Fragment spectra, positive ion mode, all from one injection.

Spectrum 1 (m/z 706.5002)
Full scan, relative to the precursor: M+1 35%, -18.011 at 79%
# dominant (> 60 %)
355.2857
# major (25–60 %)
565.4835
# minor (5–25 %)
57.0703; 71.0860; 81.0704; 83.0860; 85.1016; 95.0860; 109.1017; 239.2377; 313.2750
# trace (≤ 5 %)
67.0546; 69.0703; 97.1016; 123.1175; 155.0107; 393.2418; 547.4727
Ion formula probably C37H73NO9P+. Class: Glycerophospholipids. RT 10.2 min. CE 35.
Assigned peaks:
565.4835 = C35H65O5+
355.2857 = C21H39O4+
313.2750 = C19H37O3+
239.2377 = C16H31O+
109.1017 = C8H13+
95.0860 = C7H11+
85.1016 = C6H13+
83.0860 = C6H11+
81.0704 = C6H9+
71.0860 = C5H11+
57.0703 = C4H9+

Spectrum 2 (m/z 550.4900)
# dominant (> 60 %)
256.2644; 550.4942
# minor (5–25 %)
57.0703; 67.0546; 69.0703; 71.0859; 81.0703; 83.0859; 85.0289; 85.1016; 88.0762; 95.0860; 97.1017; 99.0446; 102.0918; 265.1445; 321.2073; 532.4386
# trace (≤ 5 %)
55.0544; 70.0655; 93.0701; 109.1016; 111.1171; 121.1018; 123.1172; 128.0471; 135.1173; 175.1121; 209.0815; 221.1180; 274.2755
The ion is C35H65O4+. The selected precursor is its M+1 isotope peak. The spectrum may be mixed. RT 10.2 min. CE 35.

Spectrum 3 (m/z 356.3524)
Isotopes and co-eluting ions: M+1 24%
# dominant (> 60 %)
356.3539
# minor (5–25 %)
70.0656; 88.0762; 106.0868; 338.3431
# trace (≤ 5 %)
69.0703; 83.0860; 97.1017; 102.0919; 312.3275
[M+H]+ of C22H45NO2; probably n-oleyldiethanolamine, CCCCCCCCC=CCCCCCCCCN(CCO)CCO or a near isomer. RT 10.2 min. CE 35.
Assigned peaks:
356.3539 = C22H46NO2+ (precursor)
338.3431 = C22H44NO+ loss of H2O
312.3275 = C20H42NO+ loss of C2H4O
106.0868 = C4H12NO2+
102.0919 = C5H12NO+
97.1017 = C7H13+
88.0762 = C4H10NO+
83.0860 = C6H11+
70.0656 = C4H8N+
69.0703 = C5H9+
Structure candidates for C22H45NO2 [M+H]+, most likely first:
n-oleyldiethanolamine, CCCCCCCCC=CCCCCCCCCN(CCO)CCO: 0.72
none of these: 0.28

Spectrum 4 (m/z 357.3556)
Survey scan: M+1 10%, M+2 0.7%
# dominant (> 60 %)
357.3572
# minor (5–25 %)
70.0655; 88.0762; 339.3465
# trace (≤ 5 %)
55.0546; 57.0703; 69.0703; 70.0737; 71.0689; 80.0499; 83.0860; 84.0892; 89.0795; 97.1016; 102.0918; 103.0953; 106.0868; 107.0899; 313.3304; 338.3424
[M+H]+ of C22H45NO2; a weak lead is n-oleyldiethanolamine, CCCCCCCCC=CCCCCCCCCN(CCO)CCO or something close to it. The selected precursor is its M+1 isotope peak. RT 10.2 min. CE 35.

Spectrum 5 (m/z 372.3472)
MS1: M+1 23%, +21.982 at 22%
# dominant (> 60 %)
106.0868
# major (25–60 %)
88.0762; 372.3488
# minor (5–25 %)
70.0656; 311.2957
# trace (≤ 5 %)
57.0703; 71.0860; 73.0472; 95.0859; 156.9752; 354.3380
[M+H]+ of C22H45NO3; probably N,N-bis(2-hydroxyethyl)octadecanamide, CCCCCCCCCCCCCCCCCC(=O)N(CCO)CCO or a near isomer. Class: Fatty Acyls. RT 10.2 min. CE 35.
Assigned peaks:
372.3488 = C22H46NO3+ (precursor)
311.2957 = C20H39O2+ loss of C2H7NO
106.0868 = C4H12NO2+
88.0762 = C4H10NO+
70.0656 = C4H8N+
57.0703 = C4H9+
Structure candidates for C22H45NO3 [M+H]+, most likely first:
N,N-bis(2-hydroxyethyl)octadecanamide, CCCCCCCCCCCCCCCCCC(=O)N(CCO)CCO: 0.76
none of these: 0.24

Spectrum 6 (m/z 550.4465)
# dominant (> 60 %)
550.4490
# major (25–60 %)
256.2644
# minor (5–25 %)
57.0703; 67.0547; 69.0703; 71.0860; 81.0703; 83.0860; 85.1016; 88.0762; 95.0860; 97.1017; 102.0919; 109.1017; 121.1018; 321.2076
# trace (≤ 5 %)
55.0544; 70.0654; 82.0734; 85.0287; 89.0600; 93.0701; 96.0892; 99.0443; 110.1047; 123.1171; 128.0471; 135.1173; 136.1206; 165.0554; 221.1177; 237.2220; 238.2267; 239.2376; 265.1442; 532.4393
Ion formula probably C33H60NO5+. The spectrum may be mixed. RT 10.2 min. CE 35.
Assigned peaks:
550.4490 = C33H60NO5+ (precursor)
532.4393 = C33H58NO4+ loss of H2O
321.2076 = C19H29O4+
265.1442 = C15H21O4+
256.2644 = C16H34NO+
239.2376 = C16H31O+
237.2220 = C16H29O+
135.1173 = C10H15+
123.1171 = C9H15+
121.1018 = C9H13+
109.1017 = C8H13+
102.0919 = C5H12NO+
99.0443 = C5H7O2+
97.1017 = C7H13+
95.0860 = C7H11+
93.0701 = C7H9+
88.0762 = C4H10NO+
85.1016 = C6H13+
85.0287 = C4H5O2+
83.0860 = C6H11+
81.0703 = C6H9+
71.0860 = C5H11+
70.0654 = C4H8N+
69.0703 = C5H9+
67.0547 = C5H7+
57.0703 = C4H9+
55.0544 = C4H7+

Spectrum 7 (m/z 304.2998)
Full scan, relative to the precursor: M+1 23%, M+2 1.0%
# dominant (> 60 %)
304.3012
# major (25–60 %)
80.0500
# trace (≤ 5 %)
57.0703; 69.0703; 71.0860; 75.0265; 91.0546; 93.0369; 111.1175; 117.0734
[M]+ of C21H38N; probably Cetylpyridinium, CCCCCCCCCCCCCCCC[n+]1ccccc1 or a near isomer. RT 10.2 min. CE 35.
Assigned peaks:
304.3012 = C21H38N+ (precursor)
111.1175 = C8H15+
91.0546 = C7H7+
80.0500 = C5H6N+
71.0860 = C5H11+
69.0703 = C5H9+
57.0703 = C4H9+
Structure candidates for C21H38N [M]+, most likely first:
Cetylpyridinium, CCCCCCCCCCCCCCCC[n+]1ccccc1: 0.81
Benzododecinium, CCCCCCCCCCCC[N+](C)(C)Cc1ccccc1: 0.03
none of these: 0.16

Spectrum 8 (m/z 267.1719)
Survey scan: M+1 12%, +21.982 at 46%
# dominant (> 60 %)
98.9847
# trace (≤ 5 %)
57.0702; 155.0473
[M+H]+ of C12H27O4P, probably Tributyl phosphate, CCCCOP(=O)(OCCCC)OCCCC. RT 10.2 min. CE 35.
Assigned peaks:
98.9847 = H4O4P+
Structure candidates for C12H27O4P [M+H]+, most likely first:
Tributyl phosphate, CCCCOP(=O)(OCCCC)OCCCC: 0.75
Triisobutyl phosphate, CC(C)COP(=O)(OCC(C)C)OCC(C)C: 0.06
none of these: 0.19

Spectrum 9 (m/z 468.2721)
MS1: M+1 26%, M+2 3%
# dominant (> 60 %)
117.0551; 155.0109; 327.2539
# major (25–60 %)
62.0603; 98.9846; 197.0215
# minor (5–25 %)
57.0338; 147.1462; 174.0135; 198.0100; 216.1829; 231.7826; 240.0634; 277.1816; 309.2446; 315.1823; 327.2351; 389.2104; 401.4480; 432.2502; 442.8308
Tentatively the lipid PE 16:0 (C21H42NO8P, [M+H]+). This scan alone may not settle the call. RT 10.2 min. CE 35.
Assigned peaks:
389.2104 = C19H34O6P+ loss of C2H9NO2
327.2539 = C19H35O4+
309.2446 = C19H33O3+
240.0634 = C7H15NO6P+
197.0215 = C5H10O6P+
155.0109 = C3H8O5P+
117.0551 = C5H9O3+
98.9846 = H4O4P+
62.0603 = C2H8NO+
57.0338 = C3H5O+

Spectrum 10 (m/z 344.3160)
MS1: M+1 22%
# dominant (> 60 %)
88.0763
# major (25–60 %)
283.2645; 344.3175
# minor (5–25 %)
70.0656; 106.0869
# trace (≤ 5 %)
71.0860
[M+H]+ of C20H41NO3; a weak lead is N,N-bis(2-hydroxyethyl)hexadecanamide, CCCCCCCCCCCCCCCC(=O)N(CCO)CCO or something close to it. RT 10.2 min. CE 35.
Assigned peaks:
344.3175 = C20H42NO3+ (precursor)
283.2645 = C18H35O2+ loss of C2H7NO
106.0869 = C4H12NO2+
88.0763 = C4H10NO+
70.0656 = C4H8N+
Structure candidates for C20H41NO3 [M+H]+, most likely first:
N,N-bis(2-hydroxyethyl)hexadecanamide, CCCCCCCCCCCCCCCC(=O)N(CCO)CCO: 0.66
2-(2-hydroxyethylamino)ethyl hexadecanoate, CCCCCCCCCCCCCCCC(=O)OCCNCCO (in silico): 0.04
none of these: 0.30

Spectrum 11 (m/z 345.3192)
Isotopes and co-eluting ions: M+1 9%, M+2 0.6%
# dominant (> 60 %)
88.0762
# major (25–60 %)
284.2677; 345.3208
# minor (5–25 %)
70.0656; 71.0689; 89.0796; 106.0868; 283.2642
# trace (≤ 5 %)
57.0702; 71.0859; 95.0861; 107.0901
[M+H]+ of C20H41NO3; a weak lead is N,N-bis(2-hydroxyethyl)hexadecanamide, CCCCCCCCCCCCCCCC(=O)N(CCO)CCO or something close to it. The selected precursor is its M+1 isotope peak. RT 10.2 min. CE 35.

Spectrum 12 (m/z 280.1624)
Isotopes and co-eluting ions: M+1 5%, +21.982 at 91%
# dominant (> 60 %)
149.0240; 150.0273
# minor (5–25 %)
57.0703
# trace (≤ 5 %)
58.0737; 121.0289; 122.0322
C16H23O4+; most likely C16H22O4 as [M+H]+. No structure assigned. The selected precursor is its M+1 isotope peak. RT 10.2 min. CE 35.

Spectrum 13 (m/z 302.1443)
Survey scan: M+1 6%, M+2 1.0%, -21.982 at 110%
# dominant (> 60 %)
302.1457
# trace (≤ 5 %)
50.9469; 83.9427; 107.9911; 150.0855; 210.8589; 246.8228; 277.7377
Ion formula probably C16H22NaO4+. The selected precursor is its M+1 isotope peak. RT 10.2 min. CE 35.

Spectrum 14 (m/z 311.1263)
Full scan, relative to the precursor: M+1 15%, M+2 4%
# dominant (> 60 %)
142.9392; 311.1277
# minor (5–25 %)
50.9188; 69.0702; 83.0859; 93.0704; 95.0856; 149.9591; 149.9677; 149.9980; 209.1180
By mass alone: 95.0856 C7H11+, 93.0704 C7H9+, 83.0859 C6H11+, 69.0702 C5H9+. No formula scored well. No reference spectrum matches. RT 10.3 min. CE 35.

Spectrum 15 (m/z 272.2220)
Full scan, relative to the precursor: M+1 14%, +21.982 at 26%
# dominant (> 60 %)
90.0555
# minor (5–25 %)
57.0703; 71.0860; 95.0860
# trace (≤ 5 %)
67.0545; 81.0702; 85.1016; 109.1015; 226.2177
C15H30NO3+; most likely C15H29NO3 as [M+H]+. No structure assigned. RT 10.3 min. CE 35.
Assigned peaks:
226.2177 = C14H28NO+ loss of CH2O2
95.0860 = C7H11+
90.0555 = C3H8NO2+
71.0860 = C5H11+
57.0703 = C4H9+
Structure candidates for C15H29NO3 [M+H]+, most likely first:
2-(dodecanoylamino)propanoic acid, CCCCCCCCCCCC(=O)NC(C)C(=O)O: 0.30
N-Dodecanoyl-N-methylglycine, CCCCCCCCCCCC(=O)N(C)CC(=O)O: 0.13
none of these: 0.57

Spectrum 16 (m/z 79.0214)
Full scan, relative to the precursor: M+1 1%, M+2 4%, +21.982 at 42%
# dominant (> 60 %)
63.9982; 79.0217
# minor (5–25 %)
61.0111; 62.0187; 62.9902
C2H6OS, seen as [M+H]+; assigned to Dimethyl sulfoxide, C[S+](C)[O-]. RT 10.3 min. CE 35.
Assigned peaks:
79.0217 = C2H7OS+ (precursor)
62.9902 = CH3OS+ loss of CH4
61.0111 = C2H5S+ loss of H2O
Structure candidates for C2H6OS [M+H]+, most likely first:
Dimethyl sulfoxide, C[S+](C)[O-]: 0.90
none of these: 0.10

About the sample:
Source: Vibrio cholerae
Mass spectrometer: Thermo Fusion Orbitrap
Material: bacterial cells
Method: rp pos
Strain: N16961 background
This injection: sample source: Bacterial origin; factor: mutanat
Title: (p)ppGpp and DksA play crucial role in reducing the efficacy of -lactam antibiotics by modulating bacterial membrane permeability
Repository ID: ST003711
